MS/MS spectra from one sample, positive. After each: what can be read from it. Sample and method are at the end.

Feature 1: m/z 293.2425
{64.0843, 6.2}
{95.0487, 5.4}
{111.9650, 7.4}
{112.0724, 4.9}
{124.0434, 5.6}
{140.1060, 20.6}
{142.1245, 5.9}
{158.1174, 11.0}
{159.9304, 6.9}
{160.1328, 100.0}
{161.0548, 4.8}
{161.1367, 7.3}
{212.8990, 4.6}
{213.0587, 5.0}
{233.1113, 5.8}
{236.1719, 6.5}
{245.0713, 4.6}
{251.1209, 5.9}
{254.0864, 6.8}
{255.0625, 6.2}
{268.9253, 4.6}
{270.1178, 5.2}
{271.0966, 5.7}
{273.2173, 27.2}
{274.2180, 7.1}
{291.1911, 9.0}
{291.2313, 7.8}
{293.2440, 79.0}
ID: Tentatively Edetol, CC(O)CN(CCN(CC(C)O)CC(C)O)CC(C)O (C14H32N2O4, [M+H]+). tR 1.5 min.
Structure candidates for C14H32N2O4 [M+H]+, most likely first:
  Edetol, CC(O)CN(CCN(CC(C)O)CC(C)O)CC(C)O: 56%
  OCCCN(CCCO)CCN(CCCO)CCCO: 17%
  something else: 27%

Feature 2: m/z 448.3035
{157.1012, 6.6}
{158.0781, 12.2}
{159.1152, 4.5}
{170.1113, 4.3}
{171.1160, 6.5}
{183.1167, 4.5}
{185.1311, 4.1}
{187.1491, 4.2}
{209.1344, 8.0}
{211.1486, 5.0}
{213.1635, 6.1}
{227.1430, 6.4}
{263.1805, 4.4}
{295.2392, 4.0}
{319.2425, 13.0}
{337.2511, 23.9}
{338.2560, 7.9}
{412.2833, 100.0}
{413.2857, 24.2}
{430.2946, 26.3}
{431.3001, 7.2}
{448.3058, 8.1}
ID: Peaks explained: 430.2946 C26H40NO4+, 412.2833 C26H38NO3+, 337.2511 C24H33O+, 319.2425 C24H31+, 209.1344 C16H17+, 157.1012 C12H13+. Tentatively glycocholic acid, CC(CCC(=O)NCC(=O)O)C1CCC2C3C(O)CC4CC(O)CCC4(C)C3CC(O)C12C (C26H43NO6, [M+H-H2O]+). tR 3.0 min.
Structure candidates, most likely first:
  glycocholic acid, CC(CCC(=O)NCC(=O)O)C1CCC2C3C(O)CC4CC(O)CCC4(C)C3CC(O)C12C as [M+H-H2O]+: 62%
  7-oxo-glycolithocholate, CC(CCC(=O)NCC(=O)O)C1CCC2C3C(=O)CC4CC(O)CCC4(C)C3CCC12C as [M+H]+: 7%
  something else: 31%

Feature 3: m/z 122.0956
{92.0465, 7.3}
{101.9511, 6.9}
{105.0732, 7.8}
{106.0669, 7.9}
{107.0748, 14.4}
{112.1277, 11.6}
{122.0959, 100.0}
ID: C8H12N+; most likely C8H11N as [M+H]+. No structure assigned. tR 5.0 min.

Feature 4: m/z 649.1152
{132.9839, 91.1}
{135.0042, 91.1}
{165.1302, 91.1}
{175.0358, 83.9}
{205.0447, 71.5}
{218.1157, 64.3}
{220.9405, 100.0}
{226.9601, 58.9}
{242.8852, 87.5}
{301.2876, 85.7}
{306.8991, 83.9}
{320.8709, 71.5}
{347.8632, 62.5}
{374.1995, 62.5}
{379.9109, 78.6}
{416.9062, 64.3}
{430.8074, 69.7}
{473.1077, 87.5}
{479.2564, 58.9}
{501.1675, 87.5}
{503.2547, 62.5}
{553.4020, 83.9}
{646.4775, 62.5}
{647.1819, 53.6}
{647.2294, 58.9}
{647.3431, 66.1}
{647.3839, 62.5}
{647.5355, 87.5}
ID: Tentative composition C27H30KO16+. This ion alone may not settle the call. tR 9.7 min.

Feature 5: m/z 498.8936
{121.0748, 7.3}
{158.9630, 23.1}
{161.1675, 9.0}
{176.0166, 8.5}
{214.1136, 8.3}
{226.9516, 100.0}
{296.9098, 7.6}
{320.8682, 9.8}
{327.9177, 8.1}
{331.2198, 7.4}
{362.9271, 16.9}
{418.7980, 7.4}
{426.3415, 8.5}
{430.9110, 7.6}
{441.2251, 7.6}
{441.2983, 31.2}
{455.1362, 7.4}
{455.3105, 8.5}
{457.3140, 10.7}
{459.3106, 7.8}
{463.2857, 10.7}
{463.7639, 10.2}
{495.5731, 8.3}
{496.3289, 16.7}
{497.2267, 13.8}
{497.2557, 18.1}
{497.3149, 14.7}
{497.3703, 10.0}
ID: Reads as inorganic or metal-containing ion. A better scan would help confirm this. tR 10.8 min.

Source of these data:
Organism: Cyanobacteria
Instrument: maXis
Preparation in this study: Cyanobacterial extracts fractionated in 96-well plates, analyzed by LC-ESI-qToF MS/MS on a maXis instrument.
Run details: method: LC-ESI-qToF MS/MS, maXis
Title: Cyanobacteria
